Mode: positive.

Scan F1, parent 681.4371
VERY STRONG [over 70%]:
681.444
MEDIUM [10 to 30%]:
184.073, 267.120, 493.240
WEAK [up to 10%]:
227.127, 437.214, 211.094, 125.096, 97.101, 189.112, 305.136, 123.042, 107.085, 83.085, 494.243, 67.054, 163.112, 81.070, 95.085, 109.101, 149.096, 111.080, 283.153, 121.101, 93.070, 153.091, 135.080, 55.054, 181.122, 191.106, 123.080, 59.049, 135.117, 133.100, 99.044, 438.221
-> Low-mass fragments fit 163.112 C11H15O+, 153.091 C9H13O2+, 149.096 C10H13O+, 135.117 C10H15+, 135.080 C9H11O+, 133.100 C10H13+, 125.096 C8H13O+, 123.080 C8H11O+, 121.101 C9H13+, 111.080 C7H11O+, 109.101 C8H13+, 107.085 C8H11+, 99.044 C5H7O2+, 97.101 C7H13+, 95.085 C7H11+, 93.070 C7H9+, 83.085 C6H11+, 81.070 C6H9+, 67.054 C5H7+, 59.049 C3H7O+, 55.054 C4H7+. Eluted at 5.8 min.

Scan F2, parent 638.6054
VERY STRONG [over 70%]:
283.263 [C18H35O2+], 311.294 [C20H39O2+]
STRONG [30 to 70%]:
638.609 [C40H80NO4+ (precursor)]
MEDIUM [10 to 30%]:
284.265, 312.296
WEAK [up to 10%]:
283.232, 215.069
-> Ion formula probably C40H80NO4+. Confidence 0.85. Eluted at 12.0 min.

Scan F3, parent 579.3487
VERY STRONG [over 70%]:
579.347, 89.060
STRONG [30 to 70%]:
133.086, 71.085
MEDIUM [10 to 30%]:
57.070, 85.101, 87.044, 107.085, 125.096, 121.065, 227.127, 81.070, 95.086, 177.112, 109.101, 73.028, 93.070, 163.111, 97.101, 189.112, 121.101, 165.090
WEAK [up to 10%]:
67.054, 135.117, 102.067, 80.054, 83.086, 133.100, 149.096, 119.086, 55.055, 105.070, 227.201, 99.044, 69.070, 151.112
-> Ranked ion formulas (unconfirmed): C30H52NaO9+, score 0.23. Low-mass fragments fit 163.111 C11H15O+, 151.112 C10H15O+, 149.096 C10H13O+, 135.117 C10H15+, 133.100 C10H13+, 133.086 C6H13O3+, 125.096 C8H13O+, 121.101 C9H13+, 121.065 C8H9O+, 119.086 C9H11+, 109.101 C8H13+, 107.085 C8H11+, 105.070 C8H9+, 99.044 C5H7O2+, 97.101 C7H13+, 95.086 C7H11+, 93.070 C7H9+, 89.060 C4H9O2+, 87.044 C4H7O2+, 85.101 C6H13+, 83.086 C6H11+, 81.070 C6H9+, 73.028 C3H5O2+, 71.085 C5H11+, 69.070 C5H9+, 67.054 C5H7+, 57.070 C4H9+, 55.055 C4H7+. Possible markers: 133.086 (polyethylene glycol unit), 89.060 (polyethylene glycol unit). Eluted at 6.8 min.

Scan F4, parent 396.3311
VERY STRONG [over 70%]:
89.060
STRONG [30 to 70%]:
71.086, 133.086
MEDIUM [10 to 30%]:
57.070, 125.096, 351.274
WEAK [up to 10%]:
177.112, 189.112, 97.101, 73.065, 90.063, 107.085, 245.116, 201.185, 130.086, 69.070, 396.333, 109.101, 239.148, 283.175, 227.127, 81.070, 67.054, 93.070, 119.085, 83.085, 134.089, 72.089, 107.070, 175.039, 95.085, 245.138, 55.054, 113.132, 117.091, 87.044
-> Neutral losses: C2H7N to 351.274. Low-mass fragments fit 133.086 C6H13O3+, 125.096 C8H13O+, 107.085 C8H11+, 97.101 C7H13+, 89.060 C4H9O2+, 73.065 C4H9O+, 71.086 C5H11+, 57.070 C4H9+. Possible markers: 133.086 (polyethylene glycol unit), 89.060 (polyethylene glycol unit). Eluted at 5.7 min.

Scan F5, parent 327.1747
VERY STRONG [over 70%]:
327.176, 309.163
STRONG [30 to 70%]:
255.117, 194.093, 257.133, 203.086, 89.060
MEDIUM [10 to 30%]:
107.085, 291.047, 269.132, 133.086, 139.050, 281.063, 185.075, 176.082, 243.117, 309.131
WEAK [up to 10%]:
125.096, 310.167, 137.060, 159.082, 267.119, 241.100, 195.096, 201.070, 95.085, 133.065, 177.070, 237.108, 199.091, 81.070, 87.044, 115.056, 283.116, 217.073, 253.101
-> Neutral losses: H2O to 309.163. Low-mass fragments fit 139.050 C6H7N2O2+, 137.060 C8H9O2+, 133.086 C6H13O3+, 125.096 C8H13O+, 107.085 C8H11+, 95.085 C7H11+, 89.060 C4H9O2+. Possible markers: 133.086 (polyethylene glycol unit), 89.060 (polyethylene glycol unit). Eluted at 0.9 min.

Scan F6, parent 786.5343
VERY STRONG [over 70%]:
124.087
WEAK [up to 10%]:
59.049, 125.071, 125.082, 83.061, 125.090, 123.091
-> Low-mass fragments fit 125.071 C6H9N2O+, 124.087 C6H10N3+, 59.049 C3H7O+. Eluted at 11.3 min.

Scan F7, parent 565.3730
VERY STRONG [over 70%]:
565.372 [C32H53O8+ (precursor)]
WEAK [up to 10%]:
125.096 [C8H13O+], 227.127 [C12H19O4+], 189.112 [C9H17O4+], 83.085 [C6H11+], 175.096 [C8H15O4+], 213.112 [C11H17O4+], 371.148, 97.101 [C7H13+], 111.080 [C7H11O+], 530.303, 123.042, 547.365, 245.137 [C12H21O5+], 107.085 [C8H11+], 228.130, 512.293, 529.301, 373.223 [C19H33O7+], 55.054 [C4H7+], 126.100, 143.070 [C7H11O3+], 374.225, 356.214, 355.211 [C19H31O6+], 214.116, 341.195 [C18H29O6+], 129.091 [C7H13O2+], 249.110, 359.206 [C18H31O7+], 153.091 [C9H13O2+], 167.069 [C9H11O3+], 511.289, 231.121 [C11H19O5+], 342.198, 69.070 [C5H9+]
-> Ion formula probably C32H53O8+. Confidence 0.62. Eluted at 5.3 min.

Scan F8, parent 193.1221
VERY STRONG [over 70%]:
179.034, 135.080 [C9H11O+ loss of C3H6O]
STRONG [30 to 70%]:
161.059, 133.065 [C9H9O+ loss of C3H8O], 133.101 [C10H13+ loss of C2H4O2]
MEDIUM [10 to 30%]:
105.070 [C8H9+ loss of C4H8O2], 193.122 [C12H17O2+ (precursor)], 93.070 [C7H9+], 59.049 [C3H7O+], 175.111 [C12H15O+ loss of H2O], 107.085 [C8H11+ loss of C4H6O2]
WEAK [up to 10%]:
133.028, 169.973, 135.044 [C8H7O2+ loss of C4H10], 151.112 [C10H15O+ loss of C2H2O], 147.080 [C10H11O+ loss of C2H6O], 91.054 [C7H7+], 123.080 [C8H11O+ loss of C4H6O], 147.116 [C11H15+ loss of CH2O2], 175.075, 109.064 [C7H9O+ loss of C5H8O], 121.064 [C8H9O+ loss of C4H8O], 151.075 [C9H11O2+ loss of C3H6], 95.049 [C6H7O+ loss of C6H10O], 87.044 [C4H7O2+], 99.044 [C5H7O2+ loss of C7H10], 170.973, 152.016, 111.968, 123.044 [C7H7O2+ loss of C5H10], 136.084, 109.101 [C8H13+ loss of C4H4O2], 119.085 [C9H11+ loss of C3H6O2], 153.054, 137.060, 115.054
-> Ion formula C12H17O2+; adduct and structure open. Confidence 0.99. Eluted at 2.2 min.

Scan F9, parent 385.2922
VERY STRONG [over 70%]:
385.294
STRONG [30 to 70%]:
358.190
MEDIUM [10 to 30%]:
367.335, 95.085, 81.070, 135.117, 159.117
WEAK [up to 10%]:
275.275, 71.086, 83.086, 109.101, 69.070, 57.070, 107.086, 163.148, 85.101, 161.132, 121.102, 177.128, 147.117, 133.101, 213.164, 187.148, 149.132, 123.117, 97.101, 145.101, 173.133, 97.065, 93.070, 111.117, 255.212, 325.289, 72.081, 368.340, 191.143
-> Low-mass fragments fit 173.133 C13H17+, 163.148 C12H19+, 161.132 C12H17+, 159.117 C12H15+, 149.132 C11H17+, 147.117 C11H15+, 145.101 C11H13+, 135.117 C10H15+, 133.101 C10H13+, 123.117 C9H15+, 121.102 C9H13+, 111.117 C8H15+, 109.101 C8H13+, 107.086 C8H11+, 97.101 C7H13+, 97.065 C6H9O+, 95.085 C7H11+, 93.070 C7H9+, 85.101 C6H13+, 83.086 C6H11+, 81.070 C6H9+, 71.086 C5H11+, 69.070 C5H9+, 57.070 C4H9+. Eluted at 8.8 min.

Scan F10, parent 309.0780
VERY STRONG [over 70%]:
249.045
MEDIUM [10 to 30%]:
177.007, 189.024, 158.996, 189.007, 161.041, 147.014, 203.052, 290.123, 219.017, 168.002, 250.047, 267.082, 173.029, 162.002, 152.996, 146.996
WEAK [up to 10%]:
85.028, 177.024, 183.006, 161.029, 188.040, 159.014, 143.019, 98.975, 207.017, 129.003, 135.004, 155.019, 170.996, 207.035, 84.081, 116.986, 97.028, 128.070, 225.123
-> Low-mass fragments fit 97.028 C5H5O2+, 85.028 C4H5O2+, 84.081 C5H10N+. Eluted at 0.3 min.

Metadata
Source given for the study: built environment
Mass spectrometer: Q Exactive
Material: metal surface swab
Setting: teaching building
Method: C18 positive ESI Q Exactive Plus
Surface location: door_handle_labOrOffice
Extract: 50% ethanol
Title: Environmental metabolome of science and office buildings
Tags: built environment
